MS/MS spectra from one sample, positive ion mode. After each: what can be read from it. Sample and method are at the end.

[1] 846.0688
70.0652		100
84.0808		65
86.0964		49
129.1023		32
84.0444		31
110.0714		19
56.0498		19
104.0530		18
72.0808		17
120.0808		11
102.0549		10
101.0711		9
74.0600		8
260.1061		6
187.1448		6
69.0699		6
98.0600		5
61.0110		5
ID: Fragments with one fitting formula: 129.1023 C6H13N2O+, 110.0714 C5H8N3+, 86.0964 C5H12N+, 84.0808 C5H10N+, 84.0444 C4H6NO+, 72.0808 C4H10N+, 70.0652 C4H8N+, 56.0498 C3H6N+. Often a marker: 110.0714 (histidine immonium), 86.0964 (leucine or isoleucine immonium), 84.0808 (lysine or pipecolate immonium); isomers are possible. Formula: undetermined. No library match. RT = 4.5 min

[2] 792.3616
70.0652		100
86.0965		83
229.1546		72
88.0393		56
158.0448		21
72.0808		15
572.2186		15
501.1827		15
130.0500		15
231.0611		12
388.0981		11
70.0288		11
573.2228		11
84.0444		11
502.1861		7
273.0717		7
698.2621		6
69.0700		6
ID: Tentative composition C32H54N7O16+. This ion alone may not settle the call. RT = 4.5 min

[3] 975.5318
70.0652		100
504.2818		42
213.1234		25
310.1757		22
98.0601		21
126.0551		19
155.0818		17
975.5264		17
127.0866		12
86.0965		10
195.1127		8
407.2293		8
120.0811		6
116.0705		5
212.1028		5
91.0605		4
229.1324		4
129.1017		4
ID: Fragments with one fitting formula: 155.0818 C7H11N2O2+, 127.0866 C6H11N2O+, 126.0551 C6H8NO2+, 120.0811 C8H10N+, 116.0705 C5H10NO2+, 98.0601 C5H8NO+, 86.0965 C5H12N+, 70.0652 C4H8N+. Often a marker: 70.0652 (proline immonium); isomers are possible. Formula: undetermined. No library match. RT = 4.6 min

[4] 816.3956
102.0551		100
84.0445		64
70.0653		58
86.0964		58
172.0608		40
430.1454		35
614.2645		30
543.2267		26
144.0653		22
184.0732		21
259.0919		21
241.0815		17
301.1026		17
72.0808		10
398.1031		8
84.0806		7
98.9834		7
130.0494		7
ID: Fragments with one fitting formula: 144.0653 C6H10NO3+, 130.0494 C5H8NO3+, 102.0551 C4H8NO2+, 86.0964 C5H12N+, 84.0806 C5H10N+, 84.0445 C4H6NO+, 72.0808 C4H10N+, 70.0653 C4H8N+. Often a marker: 84.0445 (glutamate or glutamine fragment), 70.0653 (proline immonium); isomers are possible. Formula: undetermined. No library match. RT = 4.6 min

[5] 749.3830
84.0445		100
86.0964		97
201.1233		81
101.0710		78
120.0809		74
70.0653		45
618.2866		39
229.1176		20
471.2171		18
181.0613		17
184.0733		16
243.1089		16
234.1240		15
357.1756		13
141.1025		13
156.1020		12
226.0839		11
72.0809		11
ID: Tentative composition C34H53N8O11+. RT = 4.6 min

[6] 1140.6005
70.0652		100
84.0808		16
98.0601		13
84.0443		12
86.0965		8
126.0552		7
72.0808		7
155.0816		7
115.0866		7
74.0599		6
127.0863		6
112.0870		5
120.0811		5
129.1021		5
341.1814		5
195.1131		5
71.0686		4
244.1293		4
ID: Fragments with one fitting formula: 155.0816 C7H11N2O2+, 126.0552 C6H8NO2+, 98.0601 C5H8NO+, 86.0965 C5H12N+, 84.0808 C5H10N+, 84.0443 C4H6NO+, 72.0808 C4H10N+, 70.0652 C4H8N+. Often a marker: 84.0808 (lysine or pipecolate immonium), 70.0652 (proline immonium); isomers are possible. Formula: undetermined. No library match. RT = 5.0 min

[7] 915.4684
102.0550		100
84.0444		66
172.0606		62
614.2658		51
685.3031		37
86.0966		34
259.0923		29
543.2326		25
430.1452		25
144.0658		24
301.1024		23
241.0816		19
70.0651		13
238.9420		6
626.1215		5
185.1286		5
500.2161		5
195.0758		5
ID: Fragments with one fitting formula: 172.0606 C7H10NO4+, 144.0658 C6H10NO3+, 102.0550 C4H8NO2+, 86.0966 C5H12N+, 84.0444 C4H6NO+, 70.0651 C4H8N+. Often a marker: 86.0966 (leucine or isoleucine immonium), 84.0444 (glutamate or glutamine fragment); isomers are possible. Formula: undetermined. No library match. RT = 5.0 min

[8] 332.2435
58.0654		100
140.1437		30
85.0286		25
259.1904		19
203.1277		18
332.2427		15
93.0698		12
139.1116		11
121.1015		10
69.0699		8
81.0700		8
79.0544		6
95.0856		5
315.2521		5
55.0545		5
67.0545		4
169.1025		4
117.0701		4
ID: Likely the lipid CAR 10:0;O (C17H33NO5, [M+H]+). A better scan would help confirm this. RT = 5.2 min

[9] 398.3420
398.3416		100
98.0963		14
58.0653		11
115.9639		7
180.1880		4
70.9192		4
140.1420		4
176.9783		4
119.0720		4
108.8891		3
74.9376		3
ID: Tentative composition C27H44NO+. RT = 5.5 min

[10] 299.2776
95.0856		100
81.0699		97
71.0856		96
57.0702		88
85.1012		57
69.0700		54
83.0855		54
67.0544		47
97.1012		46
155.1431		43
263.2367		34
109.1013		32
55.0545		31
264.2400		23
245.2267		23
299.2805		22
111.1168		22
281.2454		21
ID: Neutral losses: H2O + NH3 to 264.2400. Tentative composition C18H36NO2+. The selected precursor is its M+1 isotope peak. RT = 7.7 min

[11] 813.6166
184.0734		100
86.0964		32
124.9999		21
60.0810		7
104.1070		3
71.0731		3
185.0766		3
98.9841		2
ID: Tentatively the lipid PC 38:3 (C46H86NO8P, [M+H]+). The selected precursor is its M+1 isotope peak. RT = 7.9 min

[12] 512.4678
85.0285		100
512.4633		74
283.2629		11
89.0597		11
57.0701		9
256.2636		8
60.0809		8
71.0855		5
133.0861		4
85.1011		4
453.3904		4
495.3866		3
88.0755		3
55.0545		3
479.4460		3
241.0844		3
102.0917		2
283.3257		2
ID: Fragments with one fitting formula: 89.0597 C4H9O2+, 85.0285 C4H5O2+, 60.0809 C3H10N+, 57.0701 C4H9+. Often a marker: 85.0285 (the acylcarnitine marker); isomers are possible. Ranked ion formulas (unconfirmed): C31H62NO4+ 0.85. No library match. RT = 8.3 min

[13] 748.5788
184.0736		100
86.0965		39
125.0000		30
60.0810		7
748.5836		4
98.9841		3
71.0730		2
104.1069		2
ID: Fragments with one fitting formula: 86.0965 C5H12N+, 60.0810 C3H10N+. Formula: undetermined. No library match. RT = 9.2 min

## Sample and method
Source: Homo sapiens
Instrument: Q Exactive
Treatment: before Trikafta
Clinical group: cystic fibrosis
Study: Metabolome Dynamics after Trikafta Administration in Cystic Fibrosis
